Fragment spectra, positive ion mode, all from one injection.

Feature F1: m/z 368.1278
189.0677 <722>
174.0593 <324> C7H12NO2S+
164.0738 <234> C6H14NO2S+
160.0428 <465> C6H10NO2S+
147.0905 <282>
136.0755 <305> C8H10NO+
128.0539 <512> C6H10NS+
118.0667 <227>
114.0361 <272>
106.0643 <1000> C7H8N+
What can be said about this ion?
[M+H]+ of C16H21N3O5S; a weak lead is CC1(C)SC(C(NC(=O)C(N)c2ccccc2)C(=O)O)NC1C(=O)O or something close to it. Class: Carboxylic acids and derivatives. tR 0.8 min.
Ranked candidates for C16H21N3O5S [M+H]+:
0.51 CC1(C)SC(C(NC(=O)C(N)c2ccccc2)C(=O)O)NC1C(=O)O
0.49 other

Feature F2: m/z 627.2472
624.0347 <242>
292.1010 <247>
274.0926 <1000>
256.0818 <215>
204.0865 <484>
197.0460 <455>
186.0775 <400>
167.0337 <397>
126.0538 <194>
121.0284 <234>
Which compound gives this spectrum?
Unassigned. tR 0.7 min.

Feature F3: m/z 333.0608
333.0633 <415> C16H13O8+ precursor
315.0501 <782> C16H11O7+ loss of H2O
297.0374 <545>
271.0591 <1000> C15H11O5+ loss of CH2O3
269.0438 <481> C15H9O5+ loss of CH2O2 + H2O
253.0505 <814> C15H9O4+ loss of CH4O4
235.0387 <752>
186.0091 <441>
176.0245 <655>
158.0128 <423>
Identity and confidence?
Tentative composition C16H13O8+. This ion alone may not settle the call. tR 0.5 min.

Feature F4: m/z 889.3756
366.1375 <153>
292.1052 <154> C14H16N2O5+•
274.0909 <370>
233.1494 <509> C10H21N2O4+
205.0926 <121>
204.0883 <1000> C11H12N2O2+•
186.0779 <193> C11H10N2O+•
144.0673 <172>
138.0533 <188>
126.0544 <234> C6H8NO2+
Best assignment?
Tentative composition C35H61N4O22+. tR 1.1 min.

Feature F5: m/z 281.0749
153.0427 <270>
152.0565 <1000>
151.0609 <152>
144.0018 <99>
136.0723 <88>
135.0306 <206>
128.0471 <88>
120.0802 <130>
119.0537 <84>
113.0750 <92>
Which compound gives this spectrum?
Fragments with one fitting formula: 120.0802 C8H10N+. tR 0.6 min.

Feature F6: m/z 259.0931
149.0715 <174> C8H9N2O+
148.0607 <248> C5H10NO4+
147.0763 <186> C5H11N2O3+
130.0501 <1000> C5H8NO3+
112.0490 <161>
110.0704 <147>
102.0572 <149>
86.0952 <145>
84.0822 <239>
84.0443 <690> C4H6NO+
Annotation?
Tentative composition C10H15N2O6+. Class: Carboxylic acids and derivatives. tR 0.4 min.

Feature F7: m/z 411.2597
273.1430 <84> C12H21N2O5+
225.1245 <135> C11H17N2O3+
214.1272 <124>
213.1235 <1000> C10H17N2O3+
171.1504 <138> C9H19N2O+
162.0405 <266> C5H8NO5+
160.0429 <207>
136.0609 <315> C4H10NO4+
116.0709 <221> C5H10NO2+
114.0366 <156>
Identity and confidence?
Likely CC(C)C(N)C(=O)NC(C(=O)N1CCCC1C(=O)N1CCCC1C(=O)O)C(C)C or a close isomer (C20H34N4O5, [M+H]+). Class: Polypeptides. tR 1.7 min.
Ranked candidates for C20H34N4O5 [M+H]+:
0.71 CC(C)C(N)C(=O)NC(C(=O)N1CCCC1C(=O)N1CCCC1C(=O)O)C(C)C
0.29 other

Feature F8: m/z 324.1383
216.0847 <547> C13H14NS+
189.0697 <889> C7H13N2O2S+ (*NCC1NC(C(=O)O)C(C)(C)S1)
174.0587 <328> C7H12NO2S+ (*CC1NC(C(=O)O)C(C)(C)S1)
162.0387 <221>
160.0432 <1000> C6H10NO2S+ (*C1NC(C(=O)O)C(C)(C)S1)
147.0913 <376> C9H11N2+
134.0580 <273>
128.0518 <535>
114.0368 <470> C5H8NS+
106.0651 <770> C7H8N+ (*C(N)c1ccccc1)
Best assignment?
[M+H]+ of C15H21N3O3S, probably CC1(C)SC(CNC(=O)C(N)c2ccccc2)NC1C(=O)O. tR 1.5 min.
Ranked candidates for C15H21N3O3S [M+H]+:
0.77 CC1(C)SC(CNC(=O)C(N)c2ccccc2)NC1C(=O)O
0.23 other

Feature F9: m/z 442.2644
244.1305 <405>
233.1500 <263> C10H21N2O4+
230.1139 <1000> C9H16N3O4+
227.1039 <402> C10H15N2O4+
213.1232 <468> C10H17N2O3+
186.0749 <305> C6H10N4O3+•
144.0654 <437> C6H10NO3+
138.0548 <530> C7H8NO2+
126.0549 <302> C6H8NO2+
121.0287 <521> C7H5O2+
Best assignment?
Tentative composition C20H36N5O6+. The call may need more than this one scan. tR 1.2 min.

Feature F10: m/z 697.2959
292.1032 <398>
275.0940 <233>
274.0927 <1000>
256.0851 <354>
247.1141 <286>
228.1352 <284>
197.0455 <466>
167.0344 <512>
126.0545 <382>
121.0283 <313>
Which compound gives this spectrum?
Unknown. tR 1.6 min.

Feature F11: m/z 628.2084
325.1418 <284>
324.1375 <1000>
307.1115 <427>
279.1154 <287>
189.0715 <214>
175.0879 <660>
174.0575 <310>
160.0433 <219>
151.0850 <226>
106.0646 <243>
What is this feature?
Fragments with one fitting formula: 106.0646 C7H8N+. tR 1.4 min.

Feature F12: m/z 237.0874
163.0590 <33>
162.0556 <195> C9H8NO2+ (*C(=O)c1ccc(NC(C)=O)cc1)
122.0310 <12>
121.0466 <73>
121.0277 <112> C7H5O2+
120.0439 <1000> C7H6NO+
110.0621 <23>
108.0432 <33>
92.0481 <66>
82.0284 <12>
What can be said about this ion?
[M+H]+ of C11H12N2O4, probably 2-[(4-acetamidobenzoyl)amino]acetic acid, CC(=O)Nc1ccc(C(=O)NCC(=O)O)cc1. Class: Benzene and substituted derivatives. tR 1.6 min.
Ranked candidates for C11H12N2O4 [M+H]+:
0.75 2-[(4-acetamidobenzoyl)amino]acetic acid, CC(=O)Nc1ccc(C(=O)NCC(=O)O)cc1
0.25 other

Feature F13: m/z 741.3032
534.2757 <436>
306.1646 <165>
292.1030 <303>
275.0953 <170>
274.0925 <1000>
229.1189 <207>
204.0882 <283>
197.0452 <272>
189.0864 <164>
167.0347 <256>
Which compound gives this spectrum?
Unassigned. tR 1.6 min.

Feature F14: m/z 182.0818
136.0753 <455> C8H10NO+ loss of CH2O2
123.0435 <483> C7H7O2+ loss of C2H5NO
120.0501 <112>
119.0482 <592>
118.0655 <163> C8H8N+ loss of CH2O2 + H2O
109.0650 <108> C7H9O+ loss of C2H3NO2
107.0485 <520> C7H7O+ loss of C2H5NO2
95.0491 <575> C6H7O+ loss of C3H5NO2
92.0566 <201>
91.0539 <1000> C7H7+ loss of C2H5NO3
What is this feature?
[M+H]+ of C9H11NO3; best candidate, uncertain: Tyrosine, NC(Cc1ccc(O)cc1)C(=O)O. Class: Carboxylic acids and derivatives. tR 0.4 min.
Ranked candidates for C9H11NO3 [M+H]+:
0.60 Tyrosine, NC(Cc1ccc(O)cc1)C(=O)O
0.40 other

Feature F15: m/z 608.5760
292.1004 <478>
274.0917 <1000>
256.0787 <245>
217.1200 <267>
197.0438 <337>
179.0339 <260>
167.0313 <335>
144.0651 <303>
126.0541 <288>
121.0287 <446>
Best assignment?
Fragments with one fitting formula: 144.0651 C6H10NO3+. tR 1.0 min.

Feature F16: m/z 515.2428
303.1343 <223> C16H19N2O4+
302.1350 <1000> C12H20N3O6+
205.0818 <229> C7H13N2O5+
204.0881 <121>
186.1236 <514> C8H16N3O2+
169.1015 <132> C13H13+
167.0349 <136>
155.0822 <296> C7H11N2O2+
141.1019 <134> C7H13N2O+
127.0877 <152> C6H11N2O+
Identity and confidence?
C21H35N6O9+; most likely C21H34N6O9 as [M+H]+. No structure assigned. A better scan would help confirm this. tR 1.1 min.
Ranked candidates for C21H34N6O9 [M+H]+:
0.15 CC(C)C(NC(=O)C(N)CC(N)=O)C(=O)N1CCCC1C(=O)NCC(=O)NC(CCC(=O)O)C(=O)O (in silico)
0.85 other

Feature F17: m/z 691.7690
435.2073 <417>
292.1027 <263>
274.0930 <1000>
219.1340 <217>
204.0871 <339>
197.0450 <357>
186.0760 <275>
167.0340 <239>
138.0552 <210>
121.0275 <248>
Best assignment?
Unassigned. tR 0.9 min.

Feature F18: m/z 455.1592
333.0906 <429> C16H17N2O4S+
261.0885 <508> C13H13N2O4+
259.0707 <348>
251.1019 <370> C12H15N2O4+
201.0671 <508> C11H9N2O2+
174.0583 <387> C7H12NO2S+
173.0720 <296> C10H9N2O+
160.0430 <448> C6H10NO2S+
146.0617 <344>
106.0646 <1000> C7H8N+
Annotation?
C19H27N4O7S+; most likely C19H26N4O7S as [M+H]+. No structure assigned. tR 1.8 min.
Ranked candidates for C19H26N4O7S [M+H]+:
0.15 CC1(C)SC(C(NC(=O)C(N)c2ccccc2)C(=O)NC(CO)C(=O)O)NC1C(=O)O (in silico)
0.85 other

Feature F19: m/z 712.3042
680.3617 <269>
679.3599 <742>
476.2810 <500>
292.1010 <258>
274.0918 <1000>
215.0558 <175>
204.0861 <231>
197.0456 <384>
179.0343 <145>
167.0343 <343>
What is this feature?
Unassigned. tR 0.9 min.

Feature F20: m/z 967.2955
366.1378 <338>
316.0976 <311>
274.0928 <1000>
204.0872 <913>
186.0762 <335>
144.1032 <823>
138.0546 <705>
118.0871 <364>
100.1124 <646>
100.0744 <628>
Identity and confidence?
Fragments with one fitting formula: 118.0871 C5H12NO2+, 100.1124 C6H14N+. tR 1.7 min.

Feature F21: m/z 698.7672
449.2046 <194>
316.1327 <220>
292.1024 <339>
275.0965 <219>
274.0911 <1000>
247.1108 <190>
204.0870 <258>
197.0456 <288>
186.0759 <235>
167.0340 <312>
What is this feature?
Unknown. tR 1.7 min.

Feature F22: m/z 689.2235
349.1053 <153>
348.1041 <1000> C24H14NO2+
274.0902 <96>
204.0882 <35>
173.0764 <78>
172.0719 <828>
141.0194 <88>
128.0451 <69>
126.0790 <87>
113.0237 <34>
Best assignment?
Tentative composition C25H41N2O20+. Class: Organooxygen compounds. A better scan would help confirm this. tR 0.8 min.

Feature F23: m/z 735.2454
368.1273 <199>
325.1385 <223>
324.1377 <1000>
308.1143 <240>
307.1107 <717>
279.1153 <226>
191.0838 <208>
175.0873 <312> C10H11N2O+
174.0590 <308> C7H12NO2S+
106.0653 <207> C7H8N+
Identity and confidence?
Tentative composition C32H43N6O10S2+. Class: Carboxylic acids and derivatives. tR 1.3 min.
Ranked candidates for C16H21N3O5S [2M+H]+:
0.30 CC1(C)SC(C(NC(=O)C(N)c2ccccc2)C(=O)O)NC1C(=O)O
0.70 other

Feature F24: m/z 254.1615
254.1624 <80> C11H20N5O2+ precursor
196.1151 <133>
195.1128 <1000> C10H15N2O2+ loss of CH5N3
194.1300 <72> C10H16N3O+ loss of CH4N2O
167.1181 <354> C9H15N2O+ loss of C2H5N3O
153.0049 <60>
125.0710 <247> C6H9N2O+
98.9746 <110>
98.0598 <110> C5H8NO+
84.9593 <62>
Which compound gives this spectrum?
[M+H]+ of C11H19N5O2; a weak lead is Verpacamide A, NC(N)=NCCCC1NC(=O)C2CCCN2C1=O or something close to it. Class: Carboxylic acids and derivatives. tR 0.3 min.
Ranked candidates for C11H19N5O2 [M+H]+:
0.64 Verpacamide A, NC(N)=NCCCC1NC(=O)C2CCCN2C1=O
0.36 other

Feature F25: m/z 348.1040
172.0719 <546> C6H10N3O3+
141.0172 <127> C4H3N3O3+•
131.0335 <70> C5H7O4+
129.0478 <77>
128.0457 <1000> C4H6N3O2+
126.0792 <149>
113.0228 <195> C5H5O3+
101.0238 <70> C4H5O3+
95.0126 <108> C5H3O2+
85.0268 <89>
What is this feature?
Likely Cc1ncc([N+](=O)[O-])n1CCOC1OC(C(=O)O)C(O)C(O)C1O or a close isomer (C12H17N3O9, [M+H]+). Class: Organooxygen compounds. tR 0.5 min.
Ranked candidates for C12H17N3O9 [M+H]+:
0.76 Cc1ncc([N+](=O)[O-])n1CCOC1OC(C(=O)O)C(O)C(O)C1O
0.24 other

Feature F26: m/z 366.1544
191.1261 <132>
190.1228 <1000> C12H16NO+
174.0918 <130> C11H12NO+
163.0860 <77>
161.0844 <48>
160.0437 <101>
148.0752 <188> C9H10NO+
146.0588 <50>
110.0711 <122>
106.0645 <98> C7H8N+
What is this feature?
Tentative composition C18H24NO7+. tR 1.7 min.
Ranked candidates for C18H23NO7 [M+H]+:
0.11 CC(C)CC1=CC2C(OC(=O)C3OC(O)(CO)C(O)C3O)=CN=C2C=C1
0.89 other

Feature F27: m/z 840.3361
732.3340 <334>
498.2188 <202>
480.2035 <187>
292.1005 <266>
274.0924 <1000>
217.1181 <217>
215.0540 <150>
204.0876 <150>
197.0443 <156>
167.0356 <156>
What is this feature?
No annotation. tR 0.9 min.

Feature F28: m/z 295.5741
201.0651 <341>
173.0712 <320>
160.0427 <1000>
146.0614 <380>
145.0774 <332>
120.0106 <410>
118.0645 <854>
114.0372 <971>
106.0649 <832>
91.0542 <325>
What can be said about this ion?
Fragments with one fitting formula: 91.0542 C7H7+. tR 1.7 min.

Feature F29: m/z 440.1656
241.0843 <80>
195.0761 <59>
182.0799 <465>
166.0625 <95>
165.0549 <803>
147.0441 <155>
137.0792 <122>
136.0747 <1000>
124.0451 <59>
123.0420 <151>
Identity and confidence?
C19H26N3O9+; most likely C19H25N3O9 as [M+H]+. No structure assigned. tR 0.5 min.

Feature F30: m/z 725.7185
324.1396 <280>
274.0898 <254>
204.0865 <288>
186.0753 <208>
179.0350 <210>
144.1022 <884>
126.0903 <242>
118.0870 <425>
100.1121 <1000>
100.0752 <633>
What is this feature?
Fragments with one fitting formula: 118.0870 C5H12NO2+, 100.1121 C6H14N+. tR 1.6 min.

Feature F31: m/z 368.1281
191.1264 <137>
190.1232 <1000> C12H16NO+
189.0693 <72>
174.0914 <65> C11H12NO+
174.0581 <92> C7H12NO2S+
160.0760 <65> C10H10NO+
160.0429 <119> C6H10NO2S+
148.0760 <119> C9H10NO+
114.0366 <67> C5H8NS+
106.0646 <125> C7H8N+
Which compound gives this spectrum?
Tentative composition C16H22N3O5S+. tR 1.7 min.
Ranked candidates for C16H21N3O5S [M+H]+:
0.39 CC1(C)SC(C(NC(=O)C(N)c2ccccc2)C(=O)O)NC1C(=O)O
0.03 CC1(C)SC(C(NC(=O)C(N)c2ccccc2)C2OO2)NC1C(=O)O
0.03 CC(C)(S)C(N=CC(NC(=O)C(N)c1ccccc1)C(=O)O)C(=O)O (in silico)
0.55 other

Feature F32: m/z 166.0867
124.0483 <88>
121.0831 <145>
120.0799 <711> C8H10N+ loss of CH2O2
118.0686 <198>
113.9619 <83>
104.0571 <352>
103.0535 <1000> C8H7+ loss of CH5NO2
93.0666 <81>
92.0457 <73>
91.0545 <371> C7H7+ loss of C2H5NO2
Annotation?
C9H12NO2+; most likely C9H11NO2 as [M+H]+. No structure assigned. A better scan would help confirm this. tR 0.5 min.
Ranked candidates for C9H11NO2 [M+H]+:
0.27 Phenylalanine, NC(Cc1ccccc1)C(=O)O
0.73 other

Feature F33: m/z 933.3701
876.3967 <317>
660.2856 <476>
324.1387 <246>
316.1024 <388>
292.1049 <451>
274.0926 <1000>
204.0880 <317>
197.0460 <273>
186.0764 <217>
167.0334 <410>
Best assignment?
Not annotated. tR 1.6 min.

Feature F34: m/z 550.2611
550.2628 <182> C24H36N7O8+ precursor
435.1986 <262> C19H27N6O6+
417.1872 <336> C19H25N6O5+
407.2040 <290> C18H27N6O5+
389.1924 <182>
322.1141 <858> C13H16N5O5+
305.1067 <169>
304.1045 <1000>
294.1194 <173>
235.0829 <967>
What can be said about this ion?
C24H36N7O8+; most likely C24H35N7O8 as [M+H]+. No structure assigned. A better scan would help confirm this. tR 1.8 min.

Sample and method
Source: Mus musculus
Mass spectrometer: impact
Run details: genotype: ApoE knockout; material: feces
Data set: ApoE-Knockout Mice Hypoxia Antibiotics
Tags: Fecal, Mouse, Hypoxia
